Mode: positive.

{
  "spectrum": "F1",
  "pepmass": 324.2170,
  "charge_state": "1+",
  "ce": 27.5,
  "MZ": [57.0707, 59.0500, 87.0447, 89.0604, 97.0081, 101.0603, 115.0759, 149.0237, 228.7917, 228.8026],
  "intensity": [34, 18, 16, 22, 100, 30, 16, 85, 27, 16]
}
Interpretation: The ion is C18H30NO4+. (p = 0.93). RT 12.0 min.
Annotated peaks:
57.0707: C4H9+
59.0500: C3H7O+
87.0447: C4H7O2+
101.0603: C5H9O2+
115.0759: C6H11O2+
149.0237: C8H5O3+
Candidates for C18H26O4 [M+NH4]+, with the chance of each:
2-O-heptyl 1-O-propyl benzene-1,2-dicarboxylate, CCCCCCCOC(=O)c1ccccc1C(=O)OCCC, p=11%
4-O-heptyl 1-O-propyl benzene-1,4-dicarboxylate, CCCCCCCOC(=O)c1ccc(C(=O)OCCC)cc1, p=5%
CCCOC(=O)c1ccccc1C(=O)OC(C(C)C)C(C)C, p=4%
none of these, p=80%

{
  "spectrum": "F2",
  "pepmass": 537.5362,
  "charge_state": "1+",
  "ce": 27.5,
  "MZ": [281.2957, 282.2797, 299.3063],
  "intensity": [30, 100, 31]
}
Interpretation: Likely N-[2-(hexadecanoylamino)ethyl]hexadecanamide, CCCCCCCCCCCCCCCC(=O)NCCNC(=O)CCCCCCCCCCCCCCC or a close isomer (C34H68N2O2, [M+H]+). (p = 0.73). RT 11.9 min.
Annotated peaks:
281.2957: C18H37N2+
282.2797: C18H36NO+
299.3063: C18H39N2O+
Candidates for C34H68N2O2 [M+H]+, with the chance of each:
N-[2-(hexadecanoylamino)ethyl]hexadecanamide, CCCCCCCCCCCCCCCC(=O)NCCNC(=O)CCCCCCCCCCCCCCC, p=73%
2-hexyl-N-[2-(2-hexyldecanoylamino)ethyl]decanamide, CCCCCCCCC(CCCCCC)C(=O)NCCNC(=O)C(CCCCCC)CCCCCCCC, p=4%
none of these, p=23%

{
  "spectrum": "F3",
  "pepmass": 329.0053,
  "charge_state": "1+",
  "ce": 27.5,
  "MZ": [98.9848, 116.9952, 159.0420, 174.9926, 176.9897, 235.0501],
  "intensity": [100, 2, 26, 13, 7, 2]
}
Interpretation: Tentative composition C9H19Cl3O4P+. What was isolated is the M+2 isotope of that ion. RT 12.0 min.

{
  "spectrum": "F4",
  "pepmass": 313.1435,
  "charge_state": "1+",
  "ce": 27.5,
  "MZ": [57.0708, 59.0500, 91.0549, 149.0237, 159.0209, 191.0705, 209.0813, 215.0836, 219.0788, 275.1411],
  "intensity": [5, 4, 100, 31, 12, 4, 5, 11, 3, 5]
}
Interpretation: Likely Benzyl butyl phthalate, CCCCOC(=O)c1ccccc1C(=O)OCc1ccccc1 or a close isomer (C19H20O4, [M+H]+). (p = 0.83). RT 11.9 min.
Annotated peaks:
57.0708: C4H9+
59.0500: C3H7O+
91.0549: C7H7+
149.0237: C8H5O3+
191.0705: C11H11O3+
209.0813: C11H13O4+
Candidates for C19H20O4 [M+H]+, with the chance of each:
Benzyl butyl phthalate, CCCCOC(=O)c1ccccc1C(=O)OCc1ccccc1, p=83%
none of these, p=17%

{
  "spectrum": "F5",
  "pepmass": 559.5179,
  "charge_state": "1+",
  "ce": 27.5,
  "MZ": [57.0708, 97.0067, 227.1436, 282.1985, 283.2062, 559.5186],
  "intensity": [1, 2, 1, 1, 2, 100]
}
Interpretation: The ion is C34H68N2NaO2+. Another ion of the same compound would help confirm this. RT 12.0 min.

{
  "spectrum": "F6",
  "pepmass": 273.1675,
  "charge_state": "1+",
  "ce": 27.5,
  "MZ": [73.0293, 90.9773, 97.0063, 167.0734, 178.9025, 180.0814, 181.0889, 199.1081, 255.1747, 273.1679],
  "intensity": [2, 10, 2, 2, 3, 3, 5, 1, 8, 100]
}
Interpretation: The ion is C12H26NaO5+. Another ion of the same compound would help confirm this. RT 12.1 min.

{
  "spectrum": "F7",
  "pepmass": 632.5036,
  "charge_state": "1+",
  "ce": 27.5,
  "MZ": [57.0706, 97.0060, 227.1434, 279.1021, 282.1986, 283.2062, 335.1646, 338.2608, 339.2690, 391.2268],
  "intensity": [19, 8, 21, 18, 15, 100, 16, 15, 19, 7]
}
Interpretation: Candidate ion formulas, none certain: C42H66NO3+ (82% of fragment height); C35H71NO6P+ (87% of fragment height). Under C42H66NO3+: peaks explained: 391.2268 C26H31O3+, 339.2690 C24H35O+, 335.1646 C22H23O3+, 283.2062 C20H27O+, 279.1021 C18H15O3+, 227.1434 C16H19O+, 57.0706 C4H9+. RT 12.0 min.

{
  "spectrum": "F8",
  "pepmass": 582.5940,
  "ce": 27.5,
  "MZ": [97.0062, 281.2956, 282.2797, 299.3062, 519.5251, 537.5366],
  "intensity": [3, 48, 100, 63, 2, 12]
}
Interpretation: Tentatively N-[2-(hexadecanoylamino)ethyl]octadecanamide, CCCCCCCCCCCCCCCCCC(=O)NCCNC(=O)CCCCCCCCCCCCCCC or a related isomer (C36H72N2O2, [M+NH4]+). (p = 0.65). RT 12.0 min.
Annotated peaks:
281.2956: C18H37N2+
282.2797: C18H36NO+
299.3062: C18H39N2O+
537.5366: C34H69N2O2+ loss of C2H7N
Candidates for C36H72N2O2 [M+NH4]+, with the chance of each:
N-[2-(hexadecanoylamino)ethyl]octadecanamide, CCCCCCCCCCCCCCCCCC(=O)NCCNC(=O)CCCCCCCCCCCCCCC, p=65%
none of these, p=35%

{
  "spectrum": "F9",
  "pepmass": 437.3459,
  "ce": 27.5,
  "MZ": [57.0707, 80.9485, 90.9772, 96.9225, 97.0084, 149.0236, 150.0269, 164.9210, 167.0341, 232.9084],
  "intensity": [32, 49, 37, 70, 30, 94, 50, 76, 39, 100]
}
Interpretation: The ion is C26H46NO4+. What was isolated is the M+1 isotope of that ion. RT 12.0 min.

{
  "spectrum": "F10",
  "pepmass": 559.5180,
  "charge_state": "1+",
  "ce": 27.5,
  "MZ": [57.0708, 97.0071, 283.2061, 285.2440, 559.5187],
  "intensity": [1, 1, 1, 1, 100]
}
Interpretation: The ion is C34H68N2NaO2+. Another ion of the same compound would help confirm this. RT 12.1 min.

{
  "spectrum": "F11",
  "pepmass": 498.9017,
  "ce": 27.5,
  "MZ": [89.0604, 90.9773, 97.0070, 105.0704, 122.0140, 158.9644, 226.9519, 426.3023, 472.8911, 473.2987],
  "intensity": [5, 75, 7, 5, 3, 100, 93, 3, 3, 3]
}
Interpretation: Reads as salt cluster ion (C7H3O10F6Na6+). (p = 0.96). RT 12.0 min.

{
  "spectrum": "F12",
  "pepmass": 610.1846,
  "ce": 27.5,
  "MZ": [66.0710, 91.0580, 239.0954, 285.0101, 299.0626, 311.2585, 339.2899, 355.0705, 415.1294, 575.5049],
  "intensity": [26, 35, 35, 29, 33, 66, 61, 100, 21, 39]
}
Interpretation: Likely siloxane background ion. This scan alone may not settle the call. (p = 0.93) The spectrum may be mixed. RT 12.1 min.

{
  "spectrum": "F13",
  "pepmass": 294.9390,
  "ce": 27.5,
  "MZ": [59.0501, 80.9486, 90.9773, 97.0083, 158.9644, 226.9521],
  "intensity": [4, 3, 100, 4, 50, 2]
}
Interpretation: Likely inorganic or metal-containing ion. (p = 0.80). RT 12.0 min.

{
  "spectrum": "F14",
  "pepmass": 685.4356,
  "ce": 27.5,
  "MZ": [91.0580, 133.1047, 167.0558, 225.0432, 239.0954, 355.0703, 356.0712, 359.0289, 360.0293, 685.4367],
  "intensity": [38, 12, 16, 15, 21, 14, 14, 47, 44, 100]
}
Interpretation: The ion is C42H63NaO4P+. Another ion of the same compound would help confirm this. The spectrum may be mixed. RT 12.0 min.

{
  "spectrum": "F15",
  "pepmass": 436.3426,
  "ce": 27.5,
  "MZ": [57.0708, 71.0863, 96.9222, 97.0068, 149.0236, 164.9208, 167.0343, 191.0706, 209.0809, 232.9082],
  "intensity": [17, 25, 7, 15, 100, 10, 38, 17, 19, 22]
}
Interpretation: Tentatively Diisononyl phthalate, CC(C)CCCCCCOC(=O)c1ccccc1C(=O)OCCCCCCC(C)C or a related isomer (C26H42O4, [M+NH4]+). (p = 0.67). RT 12.0 min.
Annotated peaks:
57.0708: C4H9+
71.0863: C5H11+
149.0236: C8H5O3+
167.0343: C8H7O4+
191.0706: C11H11O3+
209.0809: C11H13O4+
Candidates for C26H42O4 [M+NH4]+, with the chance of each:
Diisononyl phthalate, CC(C)CCCCCCOC(=O)c1ccccc1C(=O)OCCCCCCC(C)C, p=27%
3-O-pentadecyl 1-O-propyl benzene-1,3-dicarboxylate, CCCCCCCCCCCCCCCOC(=O)c1cccc(C(=O)OCCC)c1, p=3%
Dinonyl phthalate, CCCCCCCCCOC(=O)c1ccccc1C(=O)OCCCCCCCCC, p=3%
Octyl decyl phthalate, CCCCCCCCCCOC(=O)c1ccccc1C(=O)OCCCCCCCC, p=3%
none of these, p=64%

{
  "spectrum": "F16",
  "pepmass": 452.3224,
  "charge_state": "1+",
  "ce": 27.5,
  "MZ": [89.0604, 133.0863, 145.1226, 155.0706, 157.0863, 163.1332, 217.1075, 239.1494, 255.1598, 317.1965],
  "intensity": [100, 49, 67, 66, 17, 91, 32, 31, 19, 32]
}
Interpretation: [M+NH4]+ of C22H42O8, probably Bis[2-(2-butoxyethoxy)ethyl] hexandioate, CCCCOCCOCCOC(=O)CCCCC(=O)OCCOCCOCCCC. (p = 0.72). RT 11.9 min.
Annotated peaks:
89.0604: C4H9O2+
133.0863: C6H13O3+
145.1226: C8H17O2+
155.0706: C8H11O3+
157.0863: C8H13O3+
163.1332: C8H19O3+
217.1075: C10H17O5+
239.1494: C10H23O6+
Candidates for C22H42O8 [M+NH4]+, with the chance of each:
Bis[2-(2-butoxyethoxy)ethyl] hexandioate, CCCCOCCOCCOC(=O)CCCCC(=O)OCCOCCOCCCC, p=72%
none of these, p=28%

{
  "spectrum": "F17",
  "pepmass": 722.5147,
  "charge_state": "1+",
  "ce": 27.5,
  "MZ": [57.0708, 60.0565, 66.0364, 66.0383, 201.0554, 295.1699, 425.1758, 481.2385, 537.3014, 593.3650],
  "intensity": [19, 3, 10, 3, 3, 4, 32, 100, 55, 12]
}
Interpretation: Low-mass fragments fit 57.0708 C4H9+. Candidate ion formulas, none certain: C41H73NO7P+ (81% of fragment height); C48H68NO4+ (74% of fragment height). RT 12.1 min.

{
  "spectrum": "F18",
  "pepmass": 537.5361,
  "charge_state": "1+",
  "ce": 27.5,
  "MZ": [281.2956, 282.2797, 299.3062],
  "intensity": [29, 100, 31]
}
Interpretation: Likely N-[2-(hexadecanoylamino)ethyl]hexadecanamide, CCCCCCCCCCCCCCCC(=O)NCCNC(=O)CCCCCCCCCCCCCCC or a close isomer (C34H68N2O2, [M+H]+). (p = 0.73). RT 12.1 min.
Annotated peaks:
281.2956: C18H37N2+
282.2797: C18H36NO+
299.3062: C18H39N2O+
Candidates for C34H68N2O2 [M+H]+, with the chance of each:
N-[2-(hexadecanoylamino)ethyl]hexadecanamide, CCCCCCCCCCCCCCCC(=O)NCCNC(=O)CCCCCCCCCCCCCCC, p=73%
2-hexyl-N-[2-(2-hexyldecanoylamino)ethyl]decanamide, CCCCCCCCC(CCCCCC)C(=O)NCCNC(=O)C(CCCCCC)CCCCCCCC, p=4%
none of these, p=23%

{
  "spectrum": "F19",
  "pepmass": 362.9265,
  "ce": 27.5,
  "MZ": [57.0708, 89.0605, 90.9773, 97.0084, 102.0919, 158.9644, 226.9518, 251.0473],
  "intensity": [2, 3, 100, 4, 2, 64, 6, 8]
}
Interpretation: Reads as salt cluster ion (C5H5O10Na6+). (p = 0.94). RT 11.9 min.

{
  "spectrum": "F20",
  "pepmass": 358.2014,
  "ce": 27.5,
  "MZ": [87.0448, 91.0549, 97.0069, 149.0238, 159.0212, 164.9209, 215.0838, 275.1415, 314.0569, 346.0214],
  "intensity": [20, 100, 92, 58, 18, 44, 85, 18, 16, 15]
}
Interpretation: Tentative composition C21H28NO4+. This scan alone may not settle the call. Much of the strong signal is not assigned to this ion. RT 12.1 min.

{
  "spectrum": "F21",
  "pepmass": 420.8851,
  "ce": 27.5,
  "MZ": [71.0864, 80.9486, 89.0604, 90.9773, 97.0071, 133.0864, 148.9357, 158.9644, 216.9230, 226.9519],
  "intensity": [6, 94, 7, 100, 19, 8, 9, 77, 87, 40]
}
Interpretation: Likely inorganic or metal-containing ion. (p = 0.80). RT 12.1 min.

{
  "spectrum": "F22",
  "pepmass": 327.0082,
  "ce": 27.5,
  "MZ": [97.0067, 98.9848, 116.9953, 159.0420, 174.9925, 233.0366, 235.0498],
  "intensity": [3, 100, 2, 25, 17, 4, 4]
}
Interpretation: Tentative composition C9H19Cl3O4P+. RT 12.0 min.

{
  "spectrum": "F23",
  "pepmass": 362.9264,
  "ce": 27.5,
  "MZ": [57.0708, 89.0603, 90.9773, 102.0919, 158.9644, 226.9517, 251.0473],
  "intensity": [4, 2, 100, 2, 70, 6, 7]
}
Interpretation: Reads as salt cluster ion (C5H5O10Na6+). (p = 0.94). RT 12.1 min.

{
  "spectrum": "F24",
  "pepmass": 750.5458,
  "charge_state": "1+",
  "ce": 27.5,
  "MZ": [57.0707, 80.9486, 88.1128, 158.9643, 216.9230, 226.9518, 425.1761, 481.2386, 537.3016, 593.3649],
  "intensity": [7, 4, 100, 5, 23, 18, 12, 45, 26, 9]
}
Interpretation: Low-mass fragments fit 88.1128 C5H14N+, 57.0707 C4H9+. RT 12.1 min.

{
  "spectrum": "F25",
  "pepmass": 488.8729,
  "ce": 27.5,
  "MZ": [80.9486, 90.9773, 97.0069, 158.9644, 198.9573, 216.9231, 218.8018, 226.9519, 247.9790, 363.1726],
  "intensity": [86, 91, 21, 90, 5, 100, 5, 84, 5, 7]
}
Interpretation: Likely inorganic or metal-containing ion. (p = 0.80). RT 12.1 min.

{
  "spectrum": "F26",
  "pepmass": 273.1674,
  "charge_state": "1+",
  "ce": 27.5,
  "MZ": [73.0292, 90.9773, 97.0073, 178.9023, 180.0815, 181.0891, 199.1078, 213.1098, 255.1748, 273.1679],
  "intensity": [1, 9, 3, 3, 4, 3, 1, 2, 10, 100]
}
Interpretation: The ion is C12H26NaO5+. Another ion of the same compound would help confirm this. RT 11.9 min.

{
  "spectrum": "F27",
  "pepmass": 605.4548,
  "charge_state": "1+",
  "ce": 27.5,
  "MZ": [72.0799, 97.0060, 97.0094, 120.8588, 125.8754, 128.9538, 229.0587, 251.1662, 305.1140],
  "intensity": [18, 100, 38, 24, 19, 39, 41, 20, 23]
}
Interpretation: The ion is C35H66KO5+. Another ion of the same compound would help confirm this. Much of the strong signal is not assigned to this ion. RT 12.0 min.

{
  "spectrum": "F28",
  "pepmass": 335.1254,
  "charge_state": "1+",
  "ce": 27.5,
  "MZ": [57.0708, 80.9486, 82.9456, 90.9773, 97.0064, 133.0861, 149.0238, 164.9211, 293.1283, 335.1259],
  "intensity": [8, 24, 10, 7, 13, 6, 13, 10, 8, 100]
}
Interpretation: The ion is C19H20NaO4+. Another ion of the same compound would help confirm this. RT 12.1 min.

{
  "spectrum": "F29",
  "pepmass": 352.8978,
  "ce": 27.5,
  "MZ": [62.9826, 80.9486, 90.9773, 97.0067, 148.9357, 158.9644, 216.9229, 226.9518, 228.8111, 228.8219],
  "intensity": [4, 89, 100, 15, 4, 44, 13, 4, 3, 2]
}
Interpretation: Likely inorganic or metal-containing ion. (p = 0.80). RT 11.9 min.

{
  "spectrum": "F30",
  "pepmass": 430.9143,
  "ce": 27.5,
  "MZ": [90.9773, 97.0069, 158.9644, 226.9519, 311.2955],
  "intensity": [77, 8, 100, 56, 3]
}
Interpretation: Reads as salt cluster ion (C6H6O12Na7+). (p = 0.84). RT 11.9 min.

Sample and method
Organism or sample type: Homo sapiens
Acquired on: Thermo Q Exactive Orbitrap
Sample metadata: extract: hexane phase; treatment: adipogenic differentiation cocktail; method: hexane phase; reversed phase C18; positive mode; strain: TERT-hWA; time: day 12; material: Adipocyte spheroids
Study: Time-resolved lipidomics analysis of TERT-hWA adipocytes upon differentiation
